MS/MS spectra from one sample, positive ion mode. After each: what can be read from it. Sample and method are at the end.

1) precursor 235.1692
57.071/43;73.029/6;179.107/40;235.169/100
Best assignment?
[M+H]+ of C15H22O2; probably 3,5-Ditert-butyl-4-hydroxybenzaldehyde, CC(C)(C)c1cc(C=O)cc(C(C)(C)C)c1O or a near isomer. Confidence 0.84. RT = 5.9 min.
Annotated peaks: 235.169 = C15H23O2+ precursor | 179.107 = C11H15O2+ (C4H8 lost) | 73.029 = C3H5O2+ | 57.071 = C4H9+
Possible structures for C15H22O2 [M+H]+ (probability): 3,5-Ditert-butyl-4-hydroxybenzaldehyde, CC(C)(C)c1cc(C=O)cc(C(C)(C)C)c1O: 48% | 3,5-Di-tert-butylsalicylaldehyde, CC(C)(C)c1cc(C=O)c(O)c(C(C)(C)C)c1: 12% | something else: 40%

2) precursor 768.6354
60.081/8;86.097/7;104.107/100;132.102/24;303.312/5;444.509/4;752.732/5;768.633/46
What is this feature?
Best ion formula, uncertain: C45H86NO8+. RT = 5.9 min.
Annotated peaks: 768.633 = C45H86NO8+ precursor | 132.102 = C6H14NO2+ | 104.107 = C5H14NO+ | 86.097 = C5H12N+ | 60.081 = C3H10N+

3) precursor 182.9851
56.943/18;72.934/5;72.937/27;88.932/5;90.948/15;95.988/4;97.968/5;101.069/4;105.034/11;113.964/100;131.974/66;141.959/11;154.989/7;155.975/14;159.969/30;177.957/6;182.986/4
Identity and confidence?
Reads as inorganic or metal-containing ion. Confidence 0.80. RT = 5.9 min

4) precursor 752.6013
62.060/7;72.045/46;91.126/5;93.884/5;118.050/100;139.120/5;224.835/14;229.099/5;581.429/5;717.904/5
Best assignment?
Low-mass fragments fit 118.050 C4H8NO3+, 62.060 C2H8NO+. Formula: undetermined. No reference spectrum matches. RT = 5.9 min

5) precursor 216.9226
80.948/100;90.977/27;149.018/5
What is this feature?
Reads as inorganic or metal-containing ion. Confidence 0.65. RT = 5.9 min

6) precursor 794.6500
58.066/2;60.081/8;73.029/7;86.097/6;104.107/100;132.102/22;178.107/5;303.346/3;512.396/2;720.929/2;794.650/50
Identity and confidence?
Best ion formula, uncertain: C47H88NO8+. Confidence 0.67. RT = 5.9 min.
Annotated peaks: 794.650 = C47H88NO8+ precursor | 178.107 = C7H16NO4+ | 132.102 = C6H14NO2+ | 104.107 = C5H14NO+ | 86.097 = C5H12N+ | 73.029 = C3H5O2+ | 60.081 = C3H10N+

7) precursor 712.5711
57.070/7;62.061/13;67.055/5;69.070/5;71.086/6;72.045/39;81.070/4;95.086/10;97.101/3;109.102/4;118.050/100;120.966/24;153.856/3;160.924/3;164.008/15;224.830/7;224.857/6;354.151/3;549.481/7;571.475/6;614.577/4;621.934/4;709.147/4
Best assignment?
Low-mass fragments fit 118.050 C4H8NO3+, 95.086 C7H11+, 71.086 C5H11+, 67.055 C5H7+. Formula: undetermined. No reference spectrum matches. RT = 5.9 min

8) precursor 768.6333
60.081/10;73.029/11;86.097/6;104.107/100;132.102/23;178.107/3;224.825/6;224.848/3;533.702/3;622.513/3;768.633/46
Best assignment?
Best ion formula, uncertain: C45H86NO8+. RT = 5.9 min.
Annotated peaks: 768.633 = C45H86NO8+ precursor | 132.102 = C6H14NO2+ | 104.107 = C5H14NO+ | 86.097 = C5H12N+ | 73.029 = C3H5O2+ | 60.081 = C3H10N+

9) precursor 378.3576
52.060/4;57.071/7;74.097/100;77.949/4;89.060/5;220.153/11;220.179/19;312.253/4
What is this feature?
Low-mass fragments fit 89.060 C4H9O2+, 74.097 C4H12N+. Formula: undetermined. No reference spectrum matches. RT = 6.0 min

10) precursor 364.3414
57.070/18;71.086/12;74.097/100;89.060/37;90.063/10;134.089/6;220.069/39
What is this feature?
Low-mass fragments fit 89.060 C4H9O2+, 74.097 C4H12N+, 71.086 C5H11+. Possible markers: 89.060 (polyethylene glycol unit). Formula: undetermined. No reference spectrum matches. RT = 6.0 min

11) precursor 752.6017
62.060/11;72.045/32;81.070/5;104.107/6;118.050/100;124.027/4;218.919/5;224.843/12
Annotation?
Low-mass fragments fit 118.050 C4H8NO3+, 104.107 C5H14NO+, 72.045 C3H6NO+, 62.060 C2H8NO+. Candidate ion formulas, none certain: C44H82NO8+, score 0.43. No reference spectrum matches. RT = 6.0 min

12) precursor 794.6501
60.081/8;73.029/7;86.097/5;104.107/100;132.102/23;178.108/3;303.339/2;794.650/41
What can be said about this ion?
Best ion formula, uncertain: C47H88NO8+. Confidence 0.67. RT = 6.0 min.
Annotated peaks: 794.650 = C47H88NO8+ precursor | 132.102 = C6H14NO2+ | 104.107 = C5H14NO+ | 86.097 = C5H12N+ | 73.029 = C3H5O2+ | 60.081 = C3H10N+

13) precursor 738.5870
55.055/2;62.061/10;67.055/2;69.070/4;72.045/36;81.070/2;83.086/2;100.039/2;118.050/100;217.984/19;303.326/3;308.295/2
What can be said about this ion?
Candidate ion formulas, none certain: C43H80NO8+, score 0.78. Top candidate: [M+H]+ of C43H79NO8. Under C43H80NO8+: fragments: 118.050 C4H8NO3+, 72.045 C3H6NO+, 62.061 C2H8NO+. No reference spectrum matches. RT = 6.1 min

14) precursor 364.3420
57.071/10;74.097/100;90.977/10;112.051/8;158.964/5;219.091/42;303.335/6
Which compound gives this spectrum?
Best ion formula, uncertain: C20H46NO4+. This scan alone may not settle the call. Confidence 0.78. RT = 6.1 min.
Annotated peaks: 57.071 = C4H9+

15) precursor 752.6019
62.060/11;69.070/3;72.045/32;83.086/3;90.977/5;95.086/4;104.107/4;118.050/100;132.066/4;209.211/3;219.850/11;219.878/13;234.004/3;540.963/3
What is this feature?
Candidate ion formulas, none certain: C44H82NO8+, score 0.56. Top candidate: [M+H]+ of C44H81NO8. Under C44H82NO8+: fragment formulas: 132.066 C5H10NO3+, 118.050 C4H8NO3+, 95.086 C7H11+, 72.045 C3H6NO+, 62.060 C2H8NO+. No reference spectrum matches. RT = 6.1 min

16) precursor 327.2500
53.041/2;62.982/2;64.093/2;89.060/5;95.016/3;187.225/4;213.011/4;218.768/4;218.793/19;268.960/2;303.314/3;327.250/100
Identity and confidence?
Ion formula C17H36NaO4+; adduct and structure open. This ion alone may not settle the call. RT = 6.1 min

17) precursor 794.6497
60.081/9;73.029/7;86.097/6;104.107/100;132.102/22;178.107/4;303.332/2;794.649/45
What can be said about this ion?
Best ion formula, uncertain: C47H88NO8+. Confidence 0.67. RT = 6.1 min.
Annotated peaks: 794.649 = C47H88NO8+ precursor | 178.107 = C7H16NO4+ | 132.102 = C6H14NO2+ | 104.107 = C5H14NO+ | 86.097 = C5H12N+ | 73.029 = C3H5O2+ | 60.081 = C3H10N+

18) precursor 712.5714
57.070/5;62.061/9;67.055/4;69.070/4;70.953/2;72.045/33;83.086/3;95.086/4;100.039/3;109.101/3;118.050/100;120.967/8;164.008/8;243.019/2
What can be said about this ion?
Candidate ion formulas, none certain: C41H78NO8+, score 0.76. Top candidate: [M+H]+ of C41H77NO8. Under C41H78NO8+: main product ions: 118.050 C4H8NO3+, 72.045 C3H6NO+, 69.070 C5H9+, 62.061 C2H8NO+, 57.070 C4H9+. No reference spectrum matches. RT = 6.1 min

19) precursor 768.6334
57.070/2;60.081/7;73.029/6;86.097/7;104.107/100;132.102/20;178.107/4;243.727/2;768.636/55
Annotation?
Best ion formula, uncertain: C45H86NO8+. RT = 6.1 min.
Annotated peaks: 768.636 = C45H86NO8+ precursor | 178.107 = C7H16NO4+ | 132.102 = C6H14NO2+ | 104.107 = C5H14NO+ | 86.097 = C5H12N+ | 73.029 = C3H5O2+ | 60.081 = C3H10N+

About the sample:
Sample origin: Escherichia coli
Acquired on: Q Exactive HF
Preparation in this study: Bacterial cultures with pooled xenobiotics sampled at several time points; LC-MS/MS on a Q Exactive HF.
Time: time point 0
Treatment: control (no xenobiotics)
Method: Q Exactive HF
Study: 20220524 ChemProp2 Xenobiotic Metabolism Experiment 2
